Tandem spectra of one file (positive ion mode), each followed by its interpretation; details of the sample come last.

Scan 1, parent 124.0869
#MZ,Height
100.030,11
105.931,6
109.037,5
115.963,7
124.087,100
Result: Ion formula probably C6H10N3+. Retention 7.8 min.

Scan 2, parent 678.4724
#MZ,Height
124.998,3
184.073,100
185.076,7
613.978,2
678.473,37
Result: Tentatively the lipid PC 27:1;O (C35H68NO9P, [M+H]+). A better scan would help confirm this. Estimated probability 0.64. Retention 7.3 min.
Peak formulas, by exact mass: m/z 184.073 C5H15NO4P+; m/z 678.473 C35H69NO9P+ (precursor)

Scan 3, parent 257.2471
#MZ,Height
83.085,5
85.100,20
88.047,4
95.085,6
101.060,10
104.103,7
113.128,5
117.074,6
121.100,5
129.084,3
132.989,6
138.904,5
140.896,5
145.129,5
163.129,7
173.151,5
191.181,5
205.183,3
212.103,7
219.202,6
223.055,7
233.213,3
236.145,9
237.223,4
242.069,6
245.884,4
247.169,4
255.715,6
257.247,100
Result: Ion C16H33O2+, likely [M+H]+ of C16H32O2; structure open. Retention 7.7 min.

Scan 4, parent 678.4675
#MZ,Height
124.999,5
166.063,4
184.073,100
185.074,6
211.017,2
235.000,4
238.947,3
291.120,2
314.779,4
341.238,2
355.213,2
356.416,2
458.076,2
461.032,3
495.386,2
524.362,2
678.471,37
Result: Ion C35H69NO9P+, likely [M+H]+ of C35H68NO9P; structure open. Class: Glycerophospholipids. Estimated probability 0.76. Retention 7.2 min.
Peak formulas, by exact mass: m/z 124.999 C2H6O4P+; m/z 184.073 C5H15NO4P+; m/z 678.471 C35H69NO9P+ (precursor)

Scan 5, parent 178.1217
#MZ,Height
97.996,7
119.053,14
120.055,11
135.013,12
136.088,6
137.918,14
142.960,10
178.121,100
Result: Ion formula probably C11H16NO+. A better scan would help confirm this. Retention 8.3 min.

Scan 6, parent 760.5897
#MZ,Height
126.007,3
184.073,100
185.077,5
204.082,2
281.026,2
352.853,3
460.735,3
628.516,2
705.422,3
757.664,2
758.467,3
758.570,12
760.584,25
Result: Ion C42H83NO8P+, likely [M+H]+ of C42H82NO8P; structure open. Class: Glycerophospholipids. Estimated probability 0.92. Retention 8.3 min.
Peak formulas, by exact mass: m/z 184.073 C5H15NO4P+; m/z 760.584 C42H83NO8P+ (precursor)

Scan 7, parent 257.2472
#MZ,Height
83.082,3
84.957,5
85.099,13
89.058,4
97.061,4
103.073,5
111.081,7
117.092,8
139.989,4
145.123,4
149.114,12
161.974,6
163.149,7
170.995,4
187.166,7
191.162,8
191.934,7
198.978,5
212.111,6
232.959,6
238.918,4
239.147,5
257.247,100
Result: Ion C16H33O2+, likely [M+H]+ of C16H32O2; structure open. Retention 7.7 min.

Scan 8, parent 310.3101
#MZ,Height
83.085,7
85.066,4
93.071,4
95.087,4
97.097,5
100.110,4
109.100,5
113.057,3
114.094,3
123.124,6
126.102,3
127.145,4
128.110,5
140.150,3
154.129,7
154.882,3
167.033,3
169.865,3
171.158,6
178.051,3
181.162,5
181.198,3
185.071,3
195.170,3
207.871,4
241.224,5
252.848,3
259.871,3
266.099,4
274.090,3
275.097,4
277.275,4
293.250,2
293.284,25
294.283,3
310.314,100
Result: Mass differences fit NH3 to 293.284. Retention 8.1 min.

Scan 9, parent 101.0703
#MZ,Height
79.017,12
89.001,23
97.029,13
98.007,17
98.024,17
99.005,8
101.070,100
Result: Ion formula probably C4H9N2O+. A better scan would help confirm this. Retention 8.0 min.

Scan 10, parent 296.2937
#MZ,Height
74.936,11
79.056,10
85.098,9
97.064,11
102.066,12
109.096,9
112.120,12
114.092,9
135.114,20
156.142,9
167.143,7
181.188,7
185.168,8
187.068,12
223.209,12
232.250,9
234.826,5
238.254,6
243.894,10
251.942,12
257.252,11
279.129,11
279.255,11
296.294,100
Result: Ion formula probably C19H38NO+. A better scan would help confirm this. Retention 7.4 min.

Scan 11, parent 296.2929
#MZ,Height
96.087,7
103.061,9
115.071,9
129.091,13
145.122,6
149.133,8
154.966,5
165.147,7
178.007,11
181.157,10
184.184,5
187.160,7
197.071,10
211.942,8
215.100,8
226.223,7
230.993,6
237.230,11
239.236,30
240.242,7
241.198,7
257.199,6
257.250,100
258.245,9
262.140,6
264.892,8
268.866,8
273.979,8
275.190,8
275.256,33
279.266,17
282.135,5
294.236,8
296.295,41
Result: Ion formula probably C19H38NO+. A better scan would help confirm this. Much of the strong signal is not assigned to this ion. Retention 7.7 min.

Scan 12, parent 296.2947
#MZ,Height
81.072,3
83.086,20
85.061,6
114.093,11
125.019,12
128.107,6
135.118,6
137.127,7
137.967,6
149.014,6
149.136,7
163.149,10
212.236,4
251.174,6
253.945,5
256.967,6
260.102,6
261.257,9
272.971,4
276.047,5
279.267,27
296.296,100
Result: Ion formula probably C19H38NO+. Retention 7.4 min.

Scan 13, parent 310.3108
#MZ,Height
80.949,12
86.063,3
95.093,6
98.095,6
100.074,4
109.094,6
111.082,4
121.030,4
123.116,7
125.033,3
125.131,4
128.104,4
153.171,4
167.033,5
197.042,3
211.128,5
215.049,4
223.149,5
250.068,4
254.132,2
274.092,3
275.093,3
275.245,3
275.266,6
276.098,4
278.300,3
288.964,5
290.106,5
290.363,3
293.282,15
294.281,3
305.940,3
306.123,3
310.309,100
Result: Ion formula probably C20H40NO+. Retention 8.1 min.

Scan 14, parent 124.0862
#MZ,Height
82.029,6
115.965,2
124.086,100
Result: Ion formula probably C6H10N3+. A better scan would help confirm this. Retention 8.3 min.

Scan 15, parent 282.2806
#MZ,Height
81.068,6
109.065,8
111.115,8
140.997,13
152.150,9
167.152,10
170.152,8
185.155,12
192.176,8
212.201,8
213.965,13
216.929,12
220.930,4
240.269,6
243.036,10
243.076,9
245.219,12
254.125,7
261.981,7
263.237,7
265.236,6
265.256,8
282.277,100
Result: Ion formula probably C18H36NO+. A better scan would help confirm this. Retention 7.4 min.

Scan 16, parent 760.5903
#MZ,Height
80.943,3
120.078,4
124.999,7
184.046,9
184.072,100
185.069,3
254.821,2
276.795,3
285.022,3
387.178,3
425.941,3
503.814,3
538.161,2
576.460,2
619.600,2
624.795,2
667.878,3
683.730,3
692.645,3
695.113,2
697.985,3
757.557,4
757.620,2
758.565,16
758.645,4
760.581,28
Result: Ion C42H83NO8P+, likely [M+H]+ of C42H82NO8P; structure open. Class: Glycerophospholipids. Estimated probability 0.91. Retention 7.9 min.
Peak formulas, by exact mass: m/z 124.999 C2H6O4P+; m/z 184.072 C5H15NO4P+; m/z 760.581 C42H83NO8P+ (precursor)

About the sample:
Sample origin: Mus musculus
Acquired on: maXis
Study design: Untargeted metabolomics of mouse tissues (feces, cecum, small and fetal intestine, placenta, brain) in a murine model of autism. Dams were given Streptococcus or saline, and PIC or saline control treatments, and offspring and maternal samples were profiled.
Project: CalTech murine model autism study
